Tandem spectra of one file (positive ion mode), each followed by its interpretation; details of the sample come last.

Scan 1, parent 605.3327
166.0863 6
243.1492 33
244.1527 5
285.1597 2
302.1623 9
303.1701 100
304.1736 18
Ion formula probably C34H45N4O6+. Another ion of the same compound would help confirm this. (p = 0.67). Elutes at 4.0 min.
Annotated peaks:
  166.0863 = C9H12NO2+
  243.1492 = C15H19N2O+
  303.1701 = C17H23N2O3+

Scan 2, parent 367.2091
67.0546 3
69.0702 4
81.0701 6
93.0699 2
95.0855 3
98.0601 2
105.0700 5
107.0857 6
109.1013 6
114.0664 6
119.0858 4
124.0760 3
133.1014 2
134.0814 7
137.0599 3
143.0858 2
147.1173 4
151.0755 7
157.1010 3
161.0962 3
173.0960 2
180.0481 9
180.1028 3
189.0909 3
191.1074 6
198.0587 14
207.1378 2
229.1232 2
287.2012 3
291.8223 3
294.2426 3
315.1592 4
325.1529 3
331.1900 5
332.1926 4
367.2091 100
Ion formula probably C18H32NaO6+. Another ion of the same compound would help confirm this. (p = 0.61). Elutes at 4.0 min.
Annotated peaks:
  67.0546 = C5H7+
  69.0702 = C5H9+
  81.0701 = C6H9+
  93.0699 = C7H9+
  95.0855 = C7H11+
  105.0700 = C8H9+
  107.0857 = C8H11+
  109.1013 = C8H13+
  119.0858 = C9H11+
  133.1014 = C10H13+
  137.0599 = C8H9O2+
  143.0858 = C11H11+
  147.1173 = C11H15+
  151.0755 = C9H11O2+
  157.1010 = C12H13+
  161.0962 = C11H13O+
  173.0960 = C12H13O+ (C6H19NaO5 lost)
  189.0909 = C12H13O2+ (C6H19NaO4 lost)
  191.1074 = C12H15O2+ (C6H17NaO4 lost)
  207.1378 = C13H19O2+ (C5H13NaO4 lost)
  229.1232 = C15H17O2+ (C3H15NaO4 lost)
  367.2091 = precursor

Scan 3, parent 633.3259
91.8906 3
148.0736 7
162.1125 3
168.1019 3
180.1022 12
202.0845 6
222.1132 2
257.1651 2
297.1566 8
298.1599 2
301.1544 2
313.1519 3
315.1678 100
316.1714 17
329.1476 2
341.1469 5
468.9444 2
C33H46N4NaO7+; most likely C33H46N4O7 as [M+Na]+. No structure assigned. Another ion of the same compound would help confirm this. (p = 0.79). Elutes at 3.9 min.
Annotated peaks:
  148.0736 = C7H11NNaO+
  180.1022 = C10H14NO2+
  202.0845 = C10H13NNaO2+
  315.1678 = C16H24N2NaO3+

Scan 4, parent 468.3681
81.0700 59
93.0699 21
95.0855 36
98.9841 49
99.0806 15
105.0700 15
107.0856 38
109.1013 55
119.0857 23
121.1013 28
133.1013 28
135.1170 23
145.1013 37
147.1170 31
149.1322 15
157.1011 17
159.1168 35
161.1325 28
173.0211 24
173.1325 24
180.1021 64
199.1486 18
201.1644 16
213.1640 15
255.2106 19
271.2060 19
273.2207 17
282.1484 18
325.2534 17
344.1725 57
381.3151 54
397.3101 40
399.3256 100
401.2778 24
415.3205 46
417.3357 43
Ion formula probably C27H50NO5+. (p = 0.76). Elutes at 3.9 min.
Annotated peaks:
  81.0700 = C6H9+
  93.0699 = C7H9+
  95.0855 = C7H11+
  99.0806 = C6H11O+
  105.0700 = C8H9+
  107.0856 = C8H11+
  109.1013 = C8H13+
  119.0857 = C9H11+
  121.1013 = C9H13+
  133.1013 = C10H13+
  135.1170 = C10H15+
  145.1013 = C11H13+
  147.1170 = C11H15+
  149.1322 = C11H17+
  157.1011 = C12H13+
  159.1168 = C12H15+
  161.1325 = C12H17+
  173.1325 = C13H17+
  180.1021 = C10H14NO2+
  199.1486 = C15H19+
  201.1644 = C15H21+
  213.1640 = C16H21+
  255.2106 = C19H27+
  397.3101 = C27H41O2+ (H9NO3 lost)
  415.3205 = C27H43O3+ (2 H2O + NH3 lost)

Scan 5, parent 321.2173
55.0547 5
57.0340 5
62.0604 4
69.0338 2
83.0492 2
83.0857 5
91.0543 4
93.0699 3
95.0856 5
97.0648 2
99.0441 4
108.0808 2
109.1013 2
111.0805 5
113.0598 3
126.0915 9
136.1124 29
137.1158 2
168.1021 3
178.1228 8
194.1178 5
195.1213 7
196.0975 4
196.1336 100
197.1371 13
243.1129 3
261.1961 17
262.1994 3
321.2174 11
Ion formula probably C18H29N2O3+. A better scan would help confirm this. (p = 0.79). Elutes at 3.8 min.
Annotated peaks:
  55.0547 = C4H7+
  57.0340 = C3H5O+
  83.0857 = C6H11+
  95.0856 = C7H11+
  99.0441 = C5H7O2+
  111.0805 = C7H11O+
  126.0915 = C7H12NO+ (C11H17NO2 lost)
  136.1124 = C9H14N+ (C9H15NO3 lost)
  178.1228 = C11H16NO+ (C7H13NO2 lost)
  194.1178 = C11H16NO2+ (C7H13NO lost)
  196.0975 = C10H14NO3+ (C8H15N lost)
  196.1336 = C11H18NO2+ (C7H11NO lost)
  261.1961 = C16H25N2O+ (C2H4O2 lost)
  321.2174 = precursor

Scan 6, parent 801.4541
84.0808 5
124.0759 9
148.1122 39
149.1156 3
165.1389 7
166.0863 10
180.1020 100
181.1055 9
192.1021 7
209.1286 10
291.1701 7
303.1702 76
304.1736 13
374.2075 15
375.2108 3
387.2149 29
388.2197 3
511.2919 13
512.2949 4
By mass alone: 165.1389 C10H17N2+, 148.1122 C10H14N+, 124.0759 C7H10NO+. Elutes at 3.9 min.

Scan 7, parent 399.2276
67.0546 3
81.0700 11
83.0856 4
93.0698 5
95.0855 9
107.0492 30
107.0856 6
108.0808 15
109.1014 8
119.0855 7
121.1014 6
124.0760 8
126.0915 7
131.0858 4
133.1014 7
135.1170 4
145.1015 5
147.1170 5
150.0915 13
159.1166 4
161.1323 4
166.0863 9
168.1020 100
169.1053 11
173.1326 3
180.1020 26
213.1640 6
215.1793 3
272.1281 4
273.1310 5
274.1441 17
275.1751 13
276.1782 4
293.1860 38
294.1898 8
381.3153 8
C23H31N2O4+; most likely C23H30N2O4 as [M+H]+. No structure assigned. (p = 0.81). Elutes at 3.8 min.
Annotated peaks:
  81.0700 = C6H9+
  83.0856 = C6H11+
  93.0698 = C7H9+
  95.0855 = C7H11+
  107.0492 = C7H7O+
  107.0856 = C8H11+
  108.0808 = C7H10N+
  109.1014 = C8H13+
  119.0855 = C9H11+
  121.1014 = C9H13+
  124.0760 = C7H10NO+
  126.0915 = C7H12NO+
  131.0858 = C10H11+
  133.1014 = C10H13+
  135.1170 = C10H15+
  145.1015 = C11H13+
  147.1170 = C11H15+
  150.0915 = C9H12NO+
  159.1166 = C12H15+
  166.0863 = C9H12NO2+
  168.1020 = C9H14NO2+
  180.1020 = C10H14NO2+
  213.1640 = C16H21+ (C7H10N2O4 lost)
  274.1441 = C16H20NO3+ (C7H11NO lost)
  275.1751 = C16H23N2O2+ (C7H8O2 lost)
  293.1860 = C16H25N2O3+ (C7H6O lost)

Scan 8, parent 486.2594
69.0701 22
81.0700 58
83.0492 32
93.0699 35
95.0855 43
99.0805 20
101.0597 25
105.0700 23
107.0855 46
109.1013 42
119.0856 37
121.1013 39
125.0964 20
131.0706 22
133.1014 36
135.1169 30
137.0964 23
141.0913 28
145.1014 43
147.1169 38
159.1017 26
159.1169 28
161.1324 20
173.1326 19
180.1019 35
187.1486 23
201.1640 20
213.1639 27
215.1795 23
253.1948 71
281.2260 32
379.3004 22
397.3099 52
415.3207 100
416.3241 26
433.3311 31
By mass alone: 173.1326 C13H17+, 161.1324 C12H17+, 159.1169 C12H15+, 159.1017 C8H15O3+, 147.1169 C11H15+, 145.1014 C11H13+, 141.0913 C8H13O2+, 137.0964 C9H13O+, 135.1169 C10H15+, 133.1014 C10H13+, 131.0706 C6H11O3+, 125.0964 C8H13O+, 121.1013 C9H13+, 119.0856 C9H11+, 109.1013 C8H13+, 107.0855 C8H11+, 105.0700 C8H9+, 101.0597 C5H9O2+, 99.0805 C6H11O+, 95.0855 C7H11+, 93.0699 C7H9+, 83.0492 C5H7O+, 81.0700 C6H9+, 69.0701 C5H9+. Elutes at 3.9 min.

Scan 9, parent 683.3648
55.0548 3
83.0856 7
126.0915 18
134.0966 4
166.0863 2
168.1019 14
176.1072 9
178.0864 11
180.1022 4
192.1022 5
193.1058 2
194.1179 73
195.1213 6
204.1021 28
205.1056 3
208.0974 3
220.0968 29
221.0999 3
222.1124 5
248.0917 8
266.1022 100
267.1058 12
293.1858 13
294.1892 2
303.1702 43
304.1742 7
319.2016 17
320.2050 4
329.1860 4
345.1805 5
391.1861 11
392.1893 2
By mass alone: 126.0915 C7H12NO+, 83.0856 C6H11+. Ranked ion formulas (unconfirmed): C36H51N4O9+ 0.12. Elutes at 3.8 min.

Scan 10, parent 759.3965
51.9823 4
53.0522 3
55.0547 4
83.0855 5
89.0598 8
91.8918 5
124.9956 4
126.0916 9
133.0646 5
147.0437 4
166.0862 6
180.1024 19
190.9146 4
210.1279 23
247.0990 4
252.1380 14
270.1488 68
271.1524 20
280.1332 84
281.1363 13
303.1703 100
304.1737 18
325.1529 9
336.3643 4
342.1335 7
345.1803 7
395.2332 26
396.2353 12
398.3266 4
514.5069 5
By mass alone: 126.0916 C7H12NO+, 89.0598 C4H9O2+. Elutes at 4.0 min.

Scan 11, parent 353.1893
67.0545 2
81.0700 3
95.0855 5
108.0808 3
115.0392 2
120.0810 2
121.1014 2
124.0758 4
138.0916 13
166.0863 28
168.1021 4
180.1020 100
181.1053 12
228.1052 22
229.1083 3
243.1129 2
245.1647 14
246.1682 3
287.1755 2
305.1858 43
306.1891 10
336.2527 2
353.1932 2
Neutral losses: CH4S to 305.1858. Ranked ion formulas (unconfirmed): C18H29N2O3S+ 0.58. If right, neutral C18H28N2O3S, [M+H]+. Under C18H29N2O3S+: fragment formulas: 305.1858 C17H25N2O3+, 245.1647 C15H21N2O+, 228.1052 C11H18NO2S+, 180.1020 C10H14NO2+, 168.1021 C9H14NO2+, 166.0863 C9H12NO2+, 138.0916 C8H12NO+, 95.0855 C7H11+. Elutes at 3.9 min.

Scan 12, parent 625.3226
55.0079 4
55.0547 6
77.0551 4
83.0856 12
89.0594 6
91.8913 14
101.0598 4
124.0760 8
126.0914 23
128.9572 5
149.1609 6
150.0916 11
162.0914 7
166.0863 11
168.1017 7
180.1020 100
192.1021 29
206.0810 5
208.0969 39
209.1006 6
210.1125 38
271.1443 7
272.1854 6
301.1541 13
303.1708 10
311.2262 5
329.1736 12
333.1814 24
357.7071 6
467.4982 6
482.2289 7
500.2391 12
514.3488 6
Ion formula probably C33H45N4O8+. Another ion of the same compound would help confirm this. (p = 0.58). Elutes at 3.9 min.
Annotated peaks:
  55.0547 = C4H7+
  83.0856 = C6H11+
  101.0598 = C5H9O2+
  124.0760 = C7H10NO+
  126.0914 = C7H12NO+
  150.0916 = C9H12NO+
  162.0914 = C10H12NO+
  166.0863 = C9H12NO2+
  168.1017 = C9H14NO2+
  180.1020 = C10H14NO2+
  192.1021 = C11H14NO2+
  206.0810 = C11H12NO3+
  208.0969 = C11H14NO3+
  210.1125 = C11H16NO3+
  271.1443 = C16H19N2O2+
  272.1854 = C14H26NO4+
  301.1541 = C17H21N2O3+
  303.1708 = C17H23N2O3+
  329.1736 = C18H23N3O3+•
  333.1814 = C18H25N2O4+
  482.2289 = C26H32N3O6+ (C7H13NO2 lost)
  500.2391 = C26H34N3O7+ (C7H11NO lost)

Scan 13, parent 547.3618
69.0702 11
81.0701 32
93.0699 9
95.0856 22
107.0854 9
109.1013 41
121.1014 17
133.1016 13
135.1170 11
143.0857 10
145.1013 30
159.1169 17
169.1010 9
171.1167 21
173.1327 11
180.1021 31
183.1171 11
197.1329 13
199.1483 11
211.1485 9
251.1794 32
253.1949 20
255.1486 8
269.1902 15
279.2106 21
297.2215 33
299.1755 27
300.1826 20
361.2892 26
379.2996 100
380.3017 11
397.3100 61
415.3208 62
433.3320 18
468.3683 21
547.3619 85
Neutral losses: C5H8O4 to 415.3208. By mass alone: 173.1327 C13H17+, 171.1167 C13H15+, 169.1010 C13H13+, 159.1169 C12H15+, 145.1013 C11H13+, 143.0857 C11H11+, 135.1170 C10H15+, 133.1016 C10H13+, 121.1014 C9H13+, 109.1013 C8H13+, 107.0854 C8H11+, 95.0856 C7H11+, 93.0699 C7H9+, 81.0701 C6H9+, 69.0702 C5H9+. Elutes at 3.9 min.

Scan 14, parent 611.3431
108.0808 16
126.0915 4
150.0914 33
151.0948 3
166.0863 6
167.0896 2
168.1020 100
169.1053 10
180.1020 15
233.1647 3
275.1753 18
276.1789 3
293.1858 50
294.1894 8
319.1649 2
Ion formula probably C33H47N4O7+. Class: Tetrapyrroles and derivatives. (p = 0.85). Elutes at 3.9 min.
Annotated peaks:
  108.0808 = C7H10N+
  126.0915 = C7H12NO+
  150.0914 = C9H12NO+
  166.0863 = C9H12NO2+
  168.1020 = C9H14NO2+
  180.1020 = C10H14NO2+
  275.1753 = C16H23N2O2+
  293.1858 = C16H25N2O3+

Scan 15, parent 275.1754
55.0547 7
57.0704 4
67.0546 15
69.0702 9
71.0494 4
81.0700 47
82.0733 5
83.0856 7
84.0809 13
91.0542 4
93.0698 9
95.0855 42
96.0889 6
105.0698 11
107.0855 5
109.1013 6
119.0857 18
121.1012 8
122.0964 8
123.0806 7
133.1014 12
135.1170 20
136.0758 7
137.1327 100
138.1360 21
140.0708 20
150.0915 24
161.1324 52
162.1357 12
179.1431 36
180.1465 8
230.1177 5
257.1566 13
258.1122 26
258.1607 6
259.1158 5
Ion formula probably C16H23N2O2+. (p = 0.53). Elutes at 3.9 min.
Annotated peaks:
  55.0547 = C4H7+
  57.0704 = C4H9+
  67.0546 = C5H7+
  69.0702 = C5H9+
  71.0494 = C4H7O+
  81.0700 = C6H9+ (C10H14N2O2 lost)
  83.0856 = C6H11+ (C10H12N2O2 lost)
  84.0809 = C5H10N+ (C11H13NO2 lost)
  91.0542 = C7H7+ (C9H16N2O2 lost)
  93.0698 = C7H9+ (C9H14N2O2 lost)
  95.0855 = C7H11+ (C9H12N2O2 lost)
  105.0698 = C8H9+ (C8H14N2O2 lost)
  107.0855 = C8H11+ (C8H12N2O2 lost)
  109.1013 = C8H13+ (C8H10N2O2 lost)
  119.0857 = C9H11+ (C7H12N2O2 lost)
  121.1012 = C9H13+ (C7H10N2O2 lost)
  122.0964 = C8H12N+ (C8H11NO2 lost)
  123.0806 = C8H11O+ (C8H12N2O lost)
  133.1014 = C10H13+ (C6H10N2O2 lost)
  135.1170 = C10H15+ (C6H8N2O2 lost)
  136.0758 = C8H10NO+ (C8H13NO lost)
  137.1327 = C10H17+ (C6H6N2O2 lost)
  140.0708 = C7H10NO2+ (C9H13N lost)
  150.0915 = C9H12NO+ (C7H11NO lost)
  161.1324 = C12H17+ (C4H6N2O2 lost)
  179.1431 = C12H19O+ (C4H4N2O lost)
  230.1177 = C14H16NO2+ (C2H7N lost)

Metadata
Sample origin: Homo sapiens
MS platform: Q Exactive
Study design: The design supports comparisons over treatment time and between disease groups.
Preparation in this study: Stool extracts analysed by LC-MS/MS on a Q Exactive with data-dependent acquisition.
Clinical group: Crohn's disease
Material: feces
Time: week 3
Title: Untargeted Metabolomics Samples UCSD
Tags: untargeted metabolomics, LCMS
